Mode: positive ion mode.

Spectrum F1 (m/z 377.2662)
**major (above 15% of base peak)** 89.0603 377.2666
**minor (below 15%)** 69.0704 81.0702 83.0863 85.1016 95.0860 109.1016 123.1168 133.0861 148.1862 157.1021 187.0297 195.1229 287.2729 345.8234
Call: Ion formula probably C21H38NaO4+. This ion alone may not settle the call. Estimated probability 0.86. tR 6.0 min.
Peak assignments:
m/z 69.0704 C5H9+
m/z 81.0702 C6H9+
m/z 83.0863 C6H11+
m/z 85.1016 C6H13+
m/z 95.0860 C7H11+
m/z 109.1016 C8H13+
m/z 123.1168 C9H15+
m/z 157.1021 C12H13+
m/z 377.2666 C21H38NaO4+ precursor

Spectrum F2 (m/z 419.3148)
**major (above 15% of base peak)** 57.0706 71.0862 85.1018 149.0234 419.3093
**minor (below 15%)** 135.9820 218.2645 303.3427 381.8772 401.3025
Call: Ion C26H43O4+, likely [M+H]+ of C26H42O4; structure open. Likely class: Benzene and substituted derivatives. Estimated probability 0.97. tR 6.0 min.
Structure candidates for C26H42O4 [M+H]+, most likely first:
Diisononyl phthalate, CC(C)CCCCCCOC(=O)c1ccccc1C(=O)OCCCCCCC(C)C, p=0.30
Bis(3,5,5-trimethylhexyl) phthalate, CC(CCOC(=O)c1ccccc1C(=O)OCCC(C)CC(C)(C)C)CC(C)(C)C, p=0.05
bis(2,4-dimethylheptyl) benzene-1,2-dicarboxylate, CCCC(C)CC(C)COC(=O)c1ccccc1C(=O)OCC(C)CC(C)CCC, p=0.03
something else, p=0.62
Peak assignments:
m/z 57.0706 C4H9+
m/z 71.0862 C5H11+
m/z 85.1018 C6H13+
m/z 149.0234 C8H5O3+

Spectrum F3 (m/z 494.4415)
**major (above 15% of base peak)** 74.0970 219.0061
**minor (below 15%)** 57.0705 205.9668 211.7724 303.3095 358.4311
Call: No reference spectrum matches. Formula: undetermined. Fragments with one fitting formula: 74.0970 C4H12N+, 57.0705 C4H9+. tR 6.0 min.

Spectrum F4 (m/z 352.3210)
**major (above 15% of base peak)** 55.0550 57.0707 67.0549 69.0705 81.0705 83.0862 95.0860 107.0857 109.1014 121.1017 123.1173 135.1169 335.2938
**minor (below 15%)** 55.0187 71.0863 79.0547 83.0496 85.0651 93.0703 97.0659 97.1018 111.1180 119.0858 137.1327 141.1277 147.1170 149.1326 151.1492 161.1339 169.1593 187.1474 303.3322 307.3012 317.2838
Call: A weak lead: FA 22:3, C22H38O2, [M+NH4]+. Estimated probability 0.50. tR 6.1 min.
Peak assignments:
m/z 55.0187 C3H3O+
m/z 55.0550 C4H7+
m/z 57.0707 C4H9+
m/z 67.0549 C5H7+
m/z 69.0705 C5H9+
m/z 71.0863 C5H11+
m/z 79.0547 C6H7+
m/z 81.0705 C6H9+
m/z 83.0496 C5H7O+
m/z 83.0862 C6H11+
m/z 85.0651 C5H9O+
m/z 93.0703 C7H9+
m/z 95.0860 C7H11+
m/z 97.0659 C6H9O+
m/z 97.1018 C7H13+
m/z 107.0857 C8H11+
m/z 109.1014 C8H13+
m/z 111.1180 C8H15+
m/z 119.0858 C9H11+
m/z 121.1017 C9H13+
m/z 123.1173 C9H15+
m/z 135.1169 C10H15+
m/z 137.1327 C10H17+
m/z 141.1277 C9H17O+
m/z 147.1170 C11H15+
m/z 149.1326 C11H17+
m/z 151.1492 C11H19+
m/z 161.1339 C12H17+
m/z 169.1593 C11H21O+
m/z 307.3012 C21H39O+ (CH3NO lost)
m/z 317.2838 C22H37O+ (H2O + NH3 lost)

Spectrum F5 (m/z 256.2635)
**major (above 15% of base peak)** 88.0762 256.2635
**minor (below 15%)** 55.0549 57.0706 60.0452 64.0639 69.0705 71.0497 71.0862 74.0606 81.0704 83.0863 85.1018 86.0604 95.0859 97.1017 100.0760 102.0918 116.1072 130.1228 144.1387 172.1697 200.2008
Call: Likely Palmitamide, CCCCCCCCCCCCCCCC(N)=O or a close isomer (C16H33NO, [M+H]+). Likely class: Fatty Acyls. Estimated probability 0.88. tR 6.1 min.
Structure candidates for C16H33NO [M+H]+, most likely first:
Palmitamide, CCCCCCCCCCCCCCCC(N)=O, p=0.88
something else, p=0.12
Peak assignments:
m/z 55.0549 C4H7+
m/z 57.0706 C4H9+
m/z 69.0705 C5H9+
m/z 71.0497 C4H7O+
m/z 71.0862 C5H11+
m/z 74.0606 C3H8NO+
m/z 81.0704 C6H9+
m/z 83.0863 C6H11+
m/z 85.1018 C6H13+
m/z 88.0762 C4H10NO+
m/z 95.0859 C7H11+
m/z 97.1017 C7H13+
m/z 100.0760 C5H10NO+
m/z 102.0918 C5H12NO+
m/z 116.1072 C6H14NO+
m/z 130.1228 C7H16NO+
m/z 200.2008 C12H26NO+ (C4H8 lost)
m/z 256.2635 C16H34NO+ precursor

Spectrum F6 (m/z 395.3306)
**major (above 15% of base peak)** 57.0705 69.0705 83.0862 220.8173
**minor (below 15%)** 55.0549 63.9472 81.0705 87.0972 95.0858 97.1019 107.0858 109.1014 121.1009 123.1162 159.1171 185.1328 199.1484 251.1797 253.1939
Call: Ion C28H43O+, likely [M+H]+ of C28H42O; structure open. Likely class: Steroids and steroid derivatives. Estimated probability 0.73. tR 6.1 min.
Structure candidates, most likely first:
CC(C)C(C)C=CC(C)C1CC=C2C3=C(CCC21C)C1(C)CCC(O)CC1=CC3 as [M+H]+, p=0.28
Cerevisterol, CC(C)C(C)C=CC(C)C1CCC2C3=CC(O)C4(O)CC(O)CCC4(C)C3CCC21C as [M+H-2H2O]+, p=0.14
something else, p=0.58
Peak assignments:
m/z 55.0549 C4H7+
m/z 57.0705 C4H9+
m/z 69.0705 C5H9+
m/z 81.0705 C6H9+
m/z 83.0862 C6H11+
m/z 95.0858 C7H11+
m/z 97.1019 C7H13+
m/z 107.0858 C8H11+
m/z 109.1014 C8H13+
m/z 121.1009 C9H13+
m/z 123.1162 C9H15+
m/z 159.1171 C12H15+
m/z 185.1328 C14H17+
m/z 199.1484 C15H19+
m/z 251.1797 C19H23+

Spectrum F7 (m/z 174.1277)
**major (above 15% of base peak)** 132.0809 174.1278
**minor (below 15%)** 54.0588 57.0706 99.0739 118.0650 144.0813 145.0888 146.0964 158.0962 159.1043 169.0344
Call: Likely 2,2,4-Trimethyl-1,2-dihydroquinoline, CC1=CC(C)(C)Nc2ccccc21 (C12H15N, [M+H]+). Estimated probability 0.85. tR 6.1 min.
Structure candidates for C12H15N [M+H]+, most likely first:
2,2,4-Trimethyl-1,2-dihydroquinoline, CC1=CC(C)(C)Nc2ccccc21, p=0.85
something else, p=0.15
Peak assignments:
m/z 57.0706 C4H9+
m/z 118.0650 C8H8N+ (C4H8 lost)
m/z 132.0809 C9H10N+ (C3H6 lost)
m/z 144.0813 C10H10N+ (C2H6 lost)
m/z 145.0888 C10H11N+•
m/z 146.0964 C10H12N+ (C2H4 lost)
m/z 158.0962 C11H12N+ (CH4 lost)
m/z 159.1043 C11H13N+•
m/z 174.1278 C12H16N+ precursor

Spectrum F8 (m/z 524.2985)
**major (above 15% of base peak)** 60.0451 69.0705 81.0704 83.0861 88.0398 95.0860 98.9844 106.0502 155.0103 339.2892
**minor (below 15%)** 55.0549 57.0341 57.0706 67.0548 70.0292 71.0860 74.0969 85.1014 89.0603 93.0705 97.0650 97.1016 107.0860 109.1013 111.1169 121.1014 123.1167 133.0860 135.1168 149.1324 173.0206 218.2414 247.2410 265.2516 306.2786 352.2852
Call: Composition C24H47NO9P+; not identified further. Likely class: Glycerophospholipids. Estimated probability 1.00. tR 6.1 min.
Peak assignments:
m/z 55.0549 C4H7+
m/z 57.0341 C3H5O+
m/z 57.0706 C4H9+
m/z 60.0451 C2H6NO+
m/z 67.0548 C5H7+
m/z 69.0705 C5H9+
m/z 71.0860 C5H11+
m/z 74.0969 C4H12N+
m/z 81.0704 C6H9+
m/z 83.0861 C6H11+
m/z 88.0398 C3H6NO2+
m/z 89.0603 C4H9O2+
m/z 93.0705 C7H9+
m/z 95.0860 C7H11+
m/z 97.1016 C7H13+
m/z 98.9844 H4O4P+
m/z 106.0502 C3H8NO3+
m/z 107.0860 C8H11+
m/z 109.1013 C8H13+
m/z 111.1169 C8H15+
m/z 121.1014 C9H13+
m/z 135.1168 C10H15+
m/z 155.0103 C3H8O5P+
m/z 173.0206 C3H10O6P+
m/z 352.2852 C21H38NO3+

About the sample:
Organisms in the study include: Botrytis cinerea, Bacillus subtilis
Instrument: Q Exactive HF
Study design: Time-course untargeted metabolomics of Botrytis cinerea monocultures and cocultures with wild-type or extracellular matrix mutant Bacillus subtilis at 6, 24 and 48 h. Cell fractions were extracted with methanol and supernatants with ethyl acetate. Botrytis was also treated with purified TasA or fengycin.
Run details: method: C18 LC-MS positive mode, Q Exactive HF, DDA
Data set: Botrytis-Bacillus - Interaction
